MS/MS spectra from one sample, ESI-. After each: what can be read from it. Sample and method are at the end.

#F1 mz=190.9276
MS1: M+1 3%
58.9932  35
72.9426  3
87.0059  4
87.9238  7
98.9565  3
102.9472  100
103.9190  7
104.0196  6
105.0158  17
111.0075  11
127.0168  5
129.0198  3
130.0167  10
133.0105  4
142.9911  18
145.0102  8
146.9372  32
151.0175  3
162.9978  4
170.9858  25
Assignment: Reads as inorganic or metal-containing ion. RT 623 s. Energy setting: 30.

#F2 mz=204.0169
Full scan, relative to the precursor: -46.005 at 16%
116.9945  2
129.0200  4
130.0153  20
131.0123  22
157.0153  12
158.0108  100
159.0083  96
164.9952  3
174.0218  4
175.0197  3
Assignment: Mass differences fit CH2O2 to 158.0108, C2H2O3 to 130.0153. RT 624 s. Energy setting: 30.

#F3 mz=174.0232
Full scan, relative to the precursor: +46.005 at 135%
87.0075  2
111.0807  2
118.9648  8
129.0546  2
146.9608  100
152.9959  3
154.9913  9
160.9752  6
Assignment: Reads as inorganic or metal-containing ion. RT 625 s. Energy setting: 30.

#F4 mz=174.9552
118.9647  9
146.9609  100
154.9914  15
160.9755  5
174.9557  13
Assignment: Likely calcium adduct ion: CaC3H3O6-. This scan alone may not settle the call. RT 629 s. Energy setting: 30.

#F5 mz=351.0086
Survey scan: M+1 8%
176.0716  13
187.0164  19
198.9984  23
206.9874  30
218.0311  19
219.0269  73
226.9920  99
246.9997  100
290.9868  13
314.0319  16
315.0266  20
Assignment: Candidate ion formulas, none certain: C9H13N4O5P2S- (score 0.08, explains 87%). RT 630 s. Energy setting: 30.

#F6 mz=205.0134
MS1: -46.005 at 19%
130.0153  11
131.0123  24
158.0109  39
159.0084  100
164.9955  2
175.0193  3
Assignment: Best ion formula, uncertain: C10H5O5-. Another ion of the same compound would help confirm this. RT 631 s. Energy setting: 30.

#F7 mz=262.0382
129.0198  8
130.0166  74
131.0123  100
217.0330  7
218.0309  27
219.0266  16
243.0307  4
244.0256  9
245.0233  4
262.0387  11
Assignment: Reads as metal adduct ion. RT 632 s. Energy setting: 30.

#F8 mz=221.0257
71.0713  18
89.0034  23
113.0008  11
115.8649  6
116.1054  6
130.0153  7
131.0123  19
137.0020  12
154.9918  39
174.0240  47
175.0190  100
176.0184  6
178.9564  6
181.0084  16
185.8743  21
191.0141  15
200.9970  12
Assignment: Mass differences fit CH2O to 191.0141, CH2O2 to 175.0190. RT 634 s. Energy setting: 30.

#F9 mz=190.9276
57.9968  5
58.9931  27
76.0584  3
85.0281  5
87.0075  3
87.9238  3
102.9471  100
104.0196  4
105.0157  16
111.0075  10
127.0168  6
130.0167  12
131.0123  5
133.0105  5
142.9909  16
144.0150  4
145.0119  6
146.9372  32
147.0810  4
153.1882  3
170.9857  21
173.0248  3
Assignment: Reads as inorganic or metal-containing ion. RT 634 s. Energy setting: 30.

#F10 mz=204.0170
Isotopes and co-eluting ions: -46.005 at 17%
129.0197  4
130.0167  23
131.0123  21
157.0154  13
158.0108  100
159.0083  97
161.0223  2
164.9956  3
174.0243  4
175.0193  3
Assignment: Mass differences fit CH2O2 to 158.0108, C2H2O3 to 130.0167. RT 634 s. Energy setting: 30.

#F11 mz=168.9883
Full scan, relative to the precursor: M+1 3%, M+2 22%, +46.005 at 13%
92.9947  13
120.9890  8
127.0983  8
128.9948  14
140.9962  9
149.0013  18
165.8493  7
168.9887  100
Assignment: Reads as inorganic or metal-containing ion. This scan alone may not settle the call. RT 635 s. Energy setting: 30.

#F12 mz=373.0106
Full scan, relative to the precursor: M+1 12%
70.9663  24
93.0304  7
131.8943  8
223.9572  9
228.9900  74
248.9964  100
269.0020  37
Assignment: Reads as metal adduct ion. RT 635 s. Energy setting: 30.

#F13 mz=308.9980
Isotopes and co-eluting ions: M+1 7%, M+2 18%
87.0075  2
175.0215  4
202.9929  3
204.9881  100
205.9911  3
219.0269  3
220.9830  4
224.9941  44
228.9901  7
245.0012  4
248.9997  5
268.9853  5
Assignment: Best ion formula, uncertain: C7H5F7NaO4-. Another ion of the same compound would help confirm this. RT 637 s. Energy setting: 30.

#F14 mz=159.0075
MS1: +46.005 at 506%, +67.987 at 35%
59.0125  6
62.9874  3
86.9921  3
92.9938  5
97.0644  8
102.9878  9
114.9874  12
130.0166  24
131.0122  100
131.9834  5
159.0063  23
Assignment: Ion C9H3O3-, likely [M-H]- of C9H4O3; structure open. RT 637 s. Energy setting: 30.

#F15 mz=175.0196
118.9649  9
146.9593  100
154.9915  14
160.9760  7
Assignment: Reads as inorganic or metal-containing ion. RT 639 s. Energy setting: 30.

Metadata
Species: Homo sapiens
MS platform: Agilent 6545 QTOF
Sample: material: breast cancer cells; strain: MDA-MB-231; extract: 80% methanol; genotype: control (empty vector); chromatography: Reversed phase; Agilent InfityLab Poroshell 120 SB-C18 (100 x 2.1mm, 2.7um)
Title: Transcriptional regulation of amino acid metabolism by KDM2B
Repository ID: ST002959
